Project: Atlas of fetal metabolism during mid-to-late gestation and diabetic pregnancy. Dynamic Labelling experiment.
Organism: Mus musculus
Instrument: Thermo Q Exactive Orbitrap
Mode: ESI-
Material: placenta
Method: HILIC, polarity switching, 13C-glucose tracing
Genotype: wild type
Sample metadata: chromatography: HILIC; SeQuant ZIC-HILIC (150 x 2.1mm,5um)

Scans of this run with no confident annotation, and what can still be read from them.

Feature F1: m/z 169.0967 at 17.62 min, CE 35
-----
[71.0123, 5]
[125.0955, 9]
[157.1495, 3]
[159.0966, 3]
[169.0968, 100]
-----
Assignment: Best ion formula, uncertain: C8H13N2O2-. A better scan would help confirm this.

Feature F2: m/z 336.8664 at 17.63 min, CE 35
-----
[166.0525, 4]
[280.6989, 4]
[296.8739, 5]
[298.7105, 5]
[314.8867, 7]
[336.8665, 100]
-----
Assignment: Likely inorganic or metal-containing ion. (p = 0.65)

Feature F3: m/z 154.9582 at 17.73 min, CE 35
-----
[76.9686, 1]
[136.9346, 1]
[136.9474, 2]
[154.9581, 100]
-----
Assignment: Likely inorganic or metal-containing ion. A better scan would help confirm this. (p = 0.78)

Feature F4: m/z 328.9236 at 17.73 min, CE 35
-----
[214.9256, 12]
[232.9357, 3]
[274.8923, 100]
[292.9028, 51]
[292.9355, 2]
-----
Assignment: Likely inorganic or metal-containing ion. (p = 0.80)

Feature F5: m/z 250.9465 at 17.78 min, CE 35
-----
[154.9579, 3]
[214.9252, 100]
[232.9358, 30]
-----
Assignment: Likely inorganic or metal-containing ion. (p = 0.80)

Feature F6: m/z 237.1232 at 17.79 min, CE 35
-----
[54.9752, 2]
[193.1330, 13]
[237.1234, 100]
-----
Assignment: The ion is C12H17N2O3-. A better scan would help confirm this.

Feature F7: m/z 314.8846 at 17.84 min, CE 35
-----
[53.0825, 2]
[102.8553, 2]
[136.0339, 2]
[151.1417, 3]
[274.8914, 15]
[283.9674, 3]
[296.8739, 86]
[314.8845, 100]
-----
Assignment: Likely inorganic or metal-containing ion. (p = 0.65)

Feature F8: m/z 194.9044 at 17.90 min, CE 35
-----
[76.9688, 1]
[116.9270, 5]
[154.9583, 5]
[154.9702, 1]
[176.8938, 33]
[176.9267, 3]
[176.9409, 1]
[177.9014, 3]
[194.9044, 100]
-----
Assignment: Likely inorganic or metal-containing ion. (p = 0.80)

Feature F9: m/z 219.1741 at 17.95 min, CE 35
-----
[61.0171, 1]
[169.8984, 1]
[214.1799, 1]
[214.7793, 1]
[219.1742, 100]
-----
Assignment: Best ion formula, uncertain: C15H23O-.

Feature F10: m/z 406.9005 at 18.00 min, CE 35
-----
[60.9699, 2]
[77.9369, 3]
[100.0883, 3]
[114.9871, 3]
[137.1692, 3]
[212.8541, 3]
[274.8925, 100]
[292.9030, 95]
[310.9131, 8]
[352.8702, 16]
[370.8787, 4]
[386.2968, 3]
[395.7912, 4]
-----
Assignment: Likely inorganic or metal-containing ion. (p = 0.80)

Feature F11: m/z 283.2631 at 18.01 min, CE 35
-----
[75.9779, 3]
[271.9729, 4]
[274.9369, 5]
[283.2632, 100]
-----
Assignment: The ion is C18H35O2-.

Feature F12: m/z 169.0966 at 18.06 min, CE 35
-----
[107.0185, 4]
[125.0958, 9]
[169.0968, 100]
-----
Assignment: The ion is C8H13N2O2-. A better scan would help confirm this.

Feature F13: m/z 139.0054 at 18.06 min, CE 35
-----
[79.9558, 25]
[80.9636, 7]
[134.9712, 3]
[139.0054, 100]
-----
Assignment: Likely inorganic or metal-containing ion. (p = 0.80)

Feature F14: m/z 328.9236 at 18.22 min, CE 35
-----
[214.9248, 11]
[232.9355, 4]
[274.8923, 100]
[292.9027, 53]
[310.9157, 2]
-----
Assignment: Likely inorganic or metal-containing ion. (p = 0.80)

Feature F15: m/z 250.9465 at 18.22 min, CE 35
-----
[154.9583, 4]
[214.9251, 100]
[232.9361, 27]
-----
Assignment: Likely inorganic or metal-containing ion. (p = 0.80)

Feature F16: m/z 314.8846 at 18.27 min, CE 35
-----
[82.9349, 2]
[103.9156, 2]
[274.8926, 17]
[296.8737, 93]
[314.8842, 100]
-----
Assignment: Likely inorganic or metal-containing ion. (p = 0.65)

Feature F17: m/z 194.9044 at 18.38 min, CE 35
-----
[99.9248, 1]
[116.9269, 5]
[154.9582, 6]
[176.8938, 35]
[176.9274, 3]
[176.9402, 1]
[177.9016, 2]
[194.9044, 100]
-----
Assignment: Likely inorganic or metal-containing ion. (p = 0.80)

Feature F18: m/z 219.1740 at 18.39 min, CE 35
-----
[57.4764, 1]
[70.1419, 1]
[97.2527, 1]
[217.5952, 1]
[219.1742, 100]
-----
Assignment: Best ion formula, uncertain: C15H23O-. A better scan would help confirm this.

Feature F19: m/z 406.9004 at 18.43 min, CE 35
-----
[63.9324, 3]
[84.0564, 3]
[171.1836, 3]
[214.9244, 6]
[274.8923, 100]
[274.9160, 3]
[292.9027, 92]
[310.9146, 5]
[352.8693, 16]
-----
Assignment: Likely inorganic or metal-containing ion. (p = 0.80)

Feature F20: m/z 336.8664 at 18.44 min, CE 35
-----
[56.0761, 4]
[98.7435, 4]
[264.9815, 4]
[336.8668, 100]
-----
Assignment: Likely inorganic or metal-containing ion. A better scan would help confirm this. (p = 0.78)

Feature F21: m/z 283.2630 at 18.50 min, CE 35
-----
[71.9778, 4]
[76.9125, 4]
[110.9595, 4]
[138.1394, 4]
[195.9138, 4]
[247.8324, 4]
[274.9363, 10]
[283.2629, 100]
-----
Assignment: Best ion formula, uncertain: C18H35O2-.

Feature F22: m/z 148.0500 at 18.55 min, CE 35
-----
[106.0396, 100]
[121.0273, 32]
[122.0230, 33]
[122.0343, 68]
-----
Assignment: Best ion formula, uncertain: C7H6N3O-. A better scan would help confirm this.

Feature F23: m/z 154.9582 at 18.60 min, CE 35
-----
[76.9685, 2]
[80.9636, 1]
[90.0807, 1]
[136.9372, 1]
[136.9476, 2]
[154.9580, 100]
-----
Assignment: Likely inorganic or metal-containing ion. A better scan would help confirm this. (p = 0.78)

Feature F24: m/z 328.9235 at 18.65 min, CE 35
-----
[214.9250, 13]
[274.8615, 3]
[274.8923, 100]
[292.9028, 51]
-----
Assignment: Likely inorganic or metal-containing ion. (p = 0.80)

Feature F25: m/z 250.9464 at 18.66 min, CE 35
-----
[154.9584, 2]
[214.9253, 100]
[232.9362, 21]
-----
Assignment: Likely inorganic or metal-containing ion. (p = 0.80)
